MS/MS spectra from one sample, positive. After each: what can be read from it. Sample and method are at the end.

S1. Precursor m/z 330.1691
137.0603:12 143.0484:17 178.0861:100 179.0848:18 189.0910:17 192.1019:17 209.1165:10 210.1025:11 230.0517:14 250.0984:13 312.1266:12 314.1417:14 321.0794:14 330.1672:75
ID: C19H24NO4+; most likely C19H23NO4 as [M+H]+. No structure assigned. Confidence 0.86. Retention 3.1 min.
Peak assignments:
  137.0603 = C8H9O2+
  143.0484 = C10H7O+
  178.0861 = C10H12NO2+
  179.0848 = C14H11+
  189.0910 = C12H13O2+
  192.1019 = C11H14NO2+
  209.1165 = C12H17O3+
  210.1025 = C15H14O+•
  250.0984 = C17H14O2+•
  330.1672 = C19H24NO4+ precursor
Possible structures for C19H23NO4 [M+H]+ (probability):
  Reticuline, COc1ccc(CC2c3cc(O)c(OC)cc3CCN2C)cc1O 0.07
  Nor Laudanine, COc1ccc(CC2NCCc3cc(OC)c(OC)cc32)cc1O 0.06
  other 0.87

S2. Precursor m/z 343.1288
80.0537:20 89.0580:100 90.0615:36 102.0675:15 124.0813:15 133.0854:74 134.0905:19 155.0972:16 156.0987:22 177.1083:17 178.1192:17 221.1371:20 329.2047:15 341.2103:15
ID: No confident formula. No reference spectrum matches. Retention 3.3 min.

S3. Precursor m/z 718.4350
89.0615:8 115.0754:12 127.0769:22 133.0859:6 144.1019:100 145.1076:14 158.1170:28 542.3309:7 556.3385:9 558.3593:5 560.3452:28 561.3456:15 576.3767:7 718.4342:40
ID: C36H64NO13+; most likely C36H63NO13 as [M+H]+. No structure assigned. Likely class: Organooxygen compounds. Confidence 0.80. Retention 3.8 min.
Peak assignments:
  115.0754 = C6H11O2+
  133.0859 = C6H13O3+
  144.1019 = C7H14NO2+
  158.1170 = C8H16NO2+
  542.3309 = C28H48NO9+
  560.3452 = C28H50NO10+
  561.3456 = C25H53O13+
  576.3767 = C29H54NO10+
  718.4342 = C36H64NO13+ precursor

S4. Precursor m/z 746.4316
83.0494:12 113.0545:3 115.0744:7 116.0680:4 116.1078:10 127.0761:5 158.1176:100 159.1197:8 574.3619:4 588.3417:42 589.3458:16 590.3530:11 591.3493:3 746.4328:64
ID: C37H64NO14+; most likely C37H63NO14 as [M+H]+. No structure assigned. This scan alone may not settle the call. Confidence 0.72. Retention 4.1 min.
Peak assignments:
  83.0494 = C5H7O+
  115.0744 = C6H11O2+
  158.1176 = C8H16NO2+
  590.3530 = C29H52NO11+
  746.4328 = C37H64NO14+ precursor

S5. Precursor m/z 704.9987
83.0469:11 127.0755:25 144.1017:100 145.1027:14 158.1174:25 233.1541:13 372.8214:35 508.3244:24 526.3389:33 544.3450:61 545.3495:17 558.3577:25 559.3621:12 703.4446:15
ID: Fragments with one fitting formula: 127.0755 C7H11O2+. No confident formula. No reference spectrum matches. Retention 4.3 min.

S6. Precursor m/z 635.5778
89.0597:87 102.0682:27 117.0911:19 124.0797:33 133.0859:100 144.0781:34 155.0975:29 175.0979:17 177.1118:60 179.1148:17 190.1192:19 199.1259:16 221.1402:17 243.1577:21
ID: Fragments with one fitting formula: 117.0911 C6H13O2+, 89.0597 C4H9O2+. Possible markers: 89.0597 (polyethylene glycol unit). No confident formula. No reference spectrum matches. Retention 4.4 min.

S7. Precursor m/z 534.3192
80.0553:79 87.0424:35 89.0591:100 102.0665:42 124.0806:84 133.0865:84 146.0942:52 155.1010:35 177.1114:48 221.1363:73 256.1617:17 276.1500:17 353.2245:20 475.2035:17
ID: Tentative composition C26H49NO8P+. Retention 4.4 min.

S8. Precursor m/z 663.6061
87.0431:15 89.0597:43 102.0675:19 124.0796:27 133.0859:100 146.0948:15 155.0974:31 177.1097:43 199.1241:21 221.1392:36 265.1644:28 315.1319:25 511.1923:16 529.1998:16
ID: Fragments with one fitting formula: 133.0859 C6H13O3+, 89.0597 C4H9O2+, 87.0431 C4H7O2+. Possible markers: 133.0859 (polyethylene glycol unit), 89.0597 (polyethylene glycol unit). No confident formula. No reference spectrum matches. Retention 4.5 min.

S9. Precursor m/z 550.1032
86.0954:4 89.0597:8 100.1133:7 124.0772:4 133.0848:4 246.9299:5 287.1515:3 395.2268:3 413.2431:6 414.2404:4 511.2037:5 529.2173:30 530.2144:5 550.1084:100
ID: Fragments with one fitting formula: 89.0597 C4H9O2+, 86.0954 C5H12N+. Possible markers: 89.0597 (polyethylene glycol unit). No confident formula. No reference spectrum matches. Retention 4.6 min.

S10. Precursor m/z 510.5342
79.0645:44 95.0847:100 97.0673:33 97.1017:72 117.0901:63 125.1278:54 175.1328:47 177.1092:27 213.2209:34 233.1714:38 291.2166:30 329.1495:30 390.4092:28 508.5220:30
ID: Fragments with one fitting formula: 97.1017 C7H13+, 95.0847 C7H11+. No confident formula. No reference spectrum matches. Retention 8.5 min.

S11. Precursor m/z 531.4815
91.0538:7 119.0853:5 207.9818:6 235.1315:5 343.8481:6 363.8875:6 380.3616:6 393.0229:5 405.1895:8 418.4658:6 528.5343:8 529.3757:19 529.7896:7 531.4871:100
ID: Fragments with one fitting formula: 119.0853 C9H11+, 91.0538 C7H7+. Possible markers: 91.0538 (benzyl or tropylium). No confident formula. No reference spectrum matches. Retention 9.8 min.

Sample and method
Organism or sample type: Homo sapiens
Mass spectrometer: maXis
Study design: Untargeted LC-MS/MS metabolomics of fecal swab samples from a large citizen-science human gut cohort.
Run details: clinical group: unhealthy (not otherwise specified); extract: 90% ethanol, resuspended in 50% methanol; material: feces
Study: AmericanGut3K dataset
